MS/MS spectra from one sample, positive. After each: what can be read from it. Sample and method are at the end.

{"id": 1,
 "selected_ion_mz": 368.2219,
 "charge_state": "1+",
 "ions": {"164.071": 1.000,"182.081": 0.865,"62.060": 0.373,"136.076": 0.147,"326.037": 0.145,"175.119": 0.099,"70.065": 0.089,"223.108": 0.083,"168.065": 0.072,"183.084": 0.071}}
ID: Small ions: 70.065 C4H8N+, 62.060 C2H8NO+. Retention time: 89 s.

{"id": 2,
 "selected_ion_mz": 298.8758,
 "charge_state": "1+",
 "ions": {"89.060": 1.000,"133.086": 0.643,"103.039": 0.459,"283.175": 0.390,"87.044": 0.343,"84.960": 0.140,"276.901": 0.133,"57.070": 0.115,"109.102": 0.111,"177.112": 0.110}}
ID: Small ions: 89.060 C4H9O2+, 87.044 C4H7O2+, 57.070 C4H9+. Retention time: 11 s.

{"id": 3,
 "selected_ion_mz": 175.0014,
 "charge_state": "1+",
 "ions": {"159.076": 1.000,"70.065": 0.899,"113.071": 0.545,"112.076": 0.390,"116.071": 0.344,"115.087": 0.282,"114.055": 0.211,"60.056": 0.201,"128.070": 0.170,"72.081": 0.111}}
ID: No annotation. Retention time: 18 s.

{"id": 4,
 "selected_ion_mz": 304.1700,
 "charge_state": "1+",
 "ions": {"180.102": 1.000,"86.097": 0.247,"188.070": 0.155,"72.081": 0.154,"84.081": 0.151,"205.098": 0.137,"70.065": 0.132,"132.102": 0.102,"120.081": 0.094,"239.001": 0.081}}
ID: Small ions: 132.102 C6H14NO2+, 120.081 C8H10N+, 86.097 C5H12N+, 84.081 C5H10N+, 72.081 C4H10N+, 70.065 C4H8N+. Retention time: 120 s.

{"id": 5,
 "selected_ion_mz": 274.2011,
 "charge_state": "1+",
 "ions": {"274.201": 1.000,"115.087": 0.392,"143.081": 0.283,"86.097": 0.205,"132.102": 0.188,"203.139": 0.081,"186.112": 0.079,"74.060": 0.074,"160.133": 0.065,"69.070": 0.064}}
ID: Small ions: 86.097 C5H12N+, 74.060 C3H8NO+, 69.070 C5H9+. Retention time: 60 s.

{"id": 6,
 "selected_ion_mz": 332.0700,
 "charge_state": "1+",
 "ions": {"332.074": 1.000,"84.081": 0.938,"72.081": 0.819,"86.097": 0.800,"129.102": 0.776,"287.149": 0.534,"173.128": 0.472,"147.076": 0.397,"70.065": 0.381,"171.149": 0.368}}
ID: Small ions: 147.076 C5H11N2O3+, 86.097 C5H12N+, 84.081 C5H10N+, 72.081 C4H10N+, 70.065 C4H8N+. Candidate ion formulas, none certain: C15H14N3O4S+, score 0.29. Retention time: 23 s.

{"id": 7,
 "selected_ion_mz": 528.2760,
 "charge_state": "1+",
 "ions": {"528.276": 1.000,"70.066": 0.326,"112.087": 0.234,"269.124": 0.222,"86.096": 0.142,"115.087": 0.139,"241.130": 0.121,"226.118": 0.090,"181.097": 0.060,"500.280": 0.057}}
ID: Neutral losses: CO to 500.280. Candidate ion formulas, none certain: C21H42N3O12+, score 0.51. Under C21H42N3O12+: peaks explained: 500.280 C20H42N3O11+, 269.124 C10H21O8+, 226.118 C10H16N3O3+, 181.097 C9H13N2O2+, 115.087 C5H11N2O+, 112.087 C5H10N3+, 86.096 C5H12N+, 70.066 C4H8N+. Retention time: 99 s.

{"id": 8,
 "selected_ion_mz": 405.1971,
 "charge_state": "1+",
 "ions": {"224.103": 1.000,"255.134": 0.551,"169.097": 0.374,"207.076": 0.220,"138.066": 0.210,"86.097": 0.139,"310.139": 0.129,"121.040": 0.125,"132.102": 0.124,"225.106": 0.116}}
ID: Small ions: 86.097 C5H12N+. Retention time: 25 s.

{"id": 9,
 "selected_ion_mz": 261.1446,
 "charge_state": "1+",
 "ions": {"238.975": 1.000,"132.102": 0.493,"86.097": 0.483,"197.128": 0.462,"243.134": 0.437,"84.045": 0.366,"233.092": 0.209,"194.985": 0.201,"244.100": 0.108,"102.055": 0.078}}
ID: C11H21N2O5+; most likely C11H20N2O5 as [M+H]+. No structure assigned. Likely class: Carboxylic acids and derivatives. Confidence 0.94. Retention time: 44 s.
Peak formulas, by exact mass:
m/z 243.134 C11H19N2O4+ loss of H2O
m/z 197.128 C10H17N2O2+ loss of CH2O2 + H2O
m/z 132.102 C6H14NO2+
m/z 102.055 C4H8NO2+
m/z 86.097 C5H12N+
m/z 84.045 C4H6NO+
Possible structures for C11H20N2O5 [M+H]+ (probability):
Glu-Leu, CC(C)CC(NC(=O)C(N)CCC(=O)O)C(=O)O: 0.18
glutamylisoleucine, CCC(C)C(NC(=O)C(N)CCC(=O)O)C(=O)O: 0.10
other: 0.72

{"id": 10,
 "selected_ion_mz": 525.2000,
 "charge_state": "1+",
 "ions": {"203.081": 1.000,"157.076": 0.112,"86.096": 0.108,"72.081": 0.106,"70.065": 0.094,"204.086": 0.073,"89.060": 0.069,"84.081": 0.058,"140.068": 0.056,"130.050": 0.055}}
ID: Small ions: 157.076 C10H9N2+, 130.050 C5H8NO3+, 89.060 C4H9O2+, 86.096 C5H12N+, 84.081 C5H10N+, 72.081 C4H10N+, 70.065 C4H8N+. Retention time: 120 s.

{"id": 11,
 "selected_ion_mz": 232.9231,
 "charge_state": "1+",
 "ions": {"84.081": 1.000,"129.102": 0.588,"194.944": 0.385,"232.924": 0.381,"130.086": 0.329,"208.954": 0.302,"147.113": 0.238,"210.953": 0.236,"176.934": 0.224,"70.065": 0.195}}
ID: No confident match or formula. Retention time: 14 s.

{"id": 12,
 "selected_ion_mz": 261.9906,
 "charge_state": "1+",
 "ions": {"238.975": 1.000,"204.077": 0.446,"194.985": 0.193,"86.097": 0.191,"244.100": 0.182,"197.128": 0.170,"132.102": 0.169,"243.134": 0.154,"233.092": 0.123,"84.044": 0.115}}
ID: No confident match or formula. Retention time: 46 s.

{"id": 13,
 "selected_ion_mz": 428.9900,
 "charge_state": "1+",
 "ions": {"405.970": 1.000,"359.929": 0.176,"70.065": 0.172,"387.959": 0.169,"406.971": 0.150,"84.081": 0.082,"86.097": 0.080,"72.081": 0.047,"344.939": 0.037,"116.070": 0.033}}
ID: Likely inorganic or metal-containing ion. Confidence 0.80. Retention time: 87 s.

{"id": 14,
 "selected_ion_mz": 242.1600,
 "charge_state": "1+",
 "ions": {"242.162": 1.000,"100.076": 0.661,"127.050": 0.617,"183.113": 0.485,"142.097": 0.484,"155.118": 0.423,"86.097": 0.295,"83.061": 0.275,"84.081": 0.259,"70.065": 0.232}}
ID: Small ions: 127.050 C5H7N2O2+, 83.061 C4H7N2+. Retention time: 32 s.

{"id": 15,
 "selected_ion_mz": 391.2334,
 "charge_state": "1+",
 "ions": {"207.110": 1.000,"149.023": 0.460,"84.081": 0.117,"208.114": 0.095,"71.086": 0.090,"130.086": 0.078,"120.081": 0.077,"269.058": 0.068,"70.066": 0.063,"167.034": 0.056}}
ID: Best ion formula, uncertain: C18H32N4NaO4+. Confidence 0.82. Retention time: 101 s.
Peak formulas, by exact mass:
m/z 207.110 C9H16N2NaO2+
m/z 167.034 C8H7O4+
m/z 149.023 C8H5O3+
m/z 130.086 C6H12NO2+
m/z 120.081 C8H10N+
m/z 84.081 C5H10N+
m/z 71.086 C5H11+
m/z 70.066 C4H8N+

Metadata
Sample origin: Rattus norvegicus
Acquired on: Q Exactive
Material: feces
Title: ONR RatStudy
